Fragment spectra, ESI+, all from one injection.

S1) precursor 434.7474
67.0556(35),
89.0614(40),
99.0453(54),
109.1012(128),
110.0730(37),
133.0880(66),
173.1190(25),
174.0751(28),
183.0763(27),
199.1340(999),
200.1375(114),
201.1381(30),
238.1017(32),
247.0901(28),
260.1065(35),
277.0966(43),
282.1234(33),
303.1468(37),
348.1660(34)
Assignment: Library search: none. Formula: undetermined. Fragments with one fitting formula: 109.1012 C8H13+, 99.0453 C5H7O2+. It comes off at 5.3 min.

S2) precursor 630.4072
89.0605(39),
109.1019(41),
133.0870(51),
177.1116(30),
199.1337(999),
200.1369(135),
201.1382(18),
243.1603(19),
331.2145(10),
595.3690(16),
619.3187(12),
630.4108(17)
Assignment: Best ion formula, uncertain: C29H60NO13+. (p = 0.54). It comes off at 5.2 min.
Assigned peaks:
109.1019 = C8H13+
199.1337 = C11H19O3+
630.4108 = precursor

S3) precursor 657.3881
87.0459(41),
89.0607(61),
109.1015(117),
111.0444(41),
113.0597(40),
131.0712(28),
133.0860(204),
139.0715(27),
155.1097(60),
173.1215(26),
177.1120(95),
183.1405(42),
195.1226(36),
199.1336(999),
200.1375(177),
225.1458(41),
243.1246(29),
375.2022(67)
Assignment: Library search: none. Formula: undetermined. Fragments with one fitting formula: 109.1015 C8H13+, 89.0607 C4H9O2+. It comes off at 5.3 min.

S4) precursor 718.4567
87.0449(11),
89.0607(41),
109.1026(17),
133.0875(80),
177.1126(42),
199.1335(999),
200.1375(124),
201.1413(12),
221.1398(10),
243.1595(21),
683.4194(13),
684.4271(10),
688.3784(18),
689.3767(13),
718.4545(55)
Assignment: Ion C33H68NO15+, likely [M+NH4]+ of C33H64O15; structure open. (p = 0.74). It comes off at 5.3 min.
Assigned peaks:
89.0607 = C4H9O2+
177.1126 = C8H17O4+
199.1335 = C11H19O3+
718.4545 = precursor

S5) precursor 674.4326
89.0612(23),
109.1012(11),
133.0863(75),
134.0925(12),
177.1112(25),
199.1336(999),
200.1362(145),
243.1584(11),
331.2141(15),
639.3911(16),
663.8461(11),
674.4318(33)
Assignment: Ion C31H64NO14+, likely [M+NH4]+ of C31H60O14; structure open. (p = 0.75). It comes off at 5.2 min.
Assigned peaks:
199.1336 = C11H19O3+
674.4318 = precursor

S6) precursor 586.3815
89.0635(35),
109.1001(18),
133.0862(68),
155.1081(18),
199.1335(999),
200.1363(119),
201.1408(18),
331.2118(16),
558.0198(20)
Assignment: Ion C27H56NO12+, likely [M+NH4]+ of C27H52O12; structure open. (p = 0.79). It comes off at 5.2 min.
Assigned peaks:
199.1335 = C11H19O3+

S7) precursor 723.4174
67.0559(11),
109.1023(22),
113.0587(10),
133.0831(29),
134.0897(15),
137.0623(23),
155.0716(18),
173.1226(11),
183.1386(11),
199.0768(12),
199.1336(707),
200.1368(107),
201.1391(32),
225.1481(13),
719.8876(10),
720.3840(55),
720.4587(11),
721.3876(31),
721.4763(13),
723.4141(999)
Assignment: Best ion formula, uncertain: C33H64NaO15+. This ion alone may not settle the call. (p = 0.81). It comes off at 5.3 min.
Assigned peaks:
199.1336 = C11H19O3+
723.4141 = precursor

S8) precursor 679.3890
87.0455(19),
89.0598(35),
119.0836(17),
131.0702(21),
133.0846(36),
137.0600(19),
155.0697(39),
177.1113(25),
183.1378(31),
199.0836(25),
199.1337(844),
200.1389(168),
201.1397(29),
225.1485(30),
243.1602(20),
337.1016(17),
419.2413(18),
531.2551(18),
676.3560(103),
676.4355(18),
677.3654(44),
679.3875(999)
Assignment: Ion C31H60NaO14+, likely [M+Na]+ of C31H60O14; structure open. This ion alone may not settle the call. (p = 0.71). It comes off at 5.2 min.
Assigned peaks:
89.0598 = C4H9O2+
155.0697 = C6H12NaO3+
199.1337 = C11H19O3+
679.3875 = precursor

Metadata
Source given for the study: food metagenome
Mass spectrometer: maXis
Study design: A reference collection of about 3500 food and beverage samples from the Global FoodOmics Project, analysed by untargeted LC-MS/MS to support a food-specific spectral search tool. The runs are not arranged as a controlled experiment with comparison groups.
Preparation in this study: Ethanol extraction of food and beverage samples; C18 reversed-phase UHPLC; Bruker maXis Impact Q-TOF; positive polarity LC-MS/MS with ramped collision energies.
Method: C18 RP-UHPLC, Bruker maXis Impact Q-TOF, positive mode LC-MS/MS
Material: food and beverage
Extract: ethanol
Data set: Global Foodomics dataset 3500
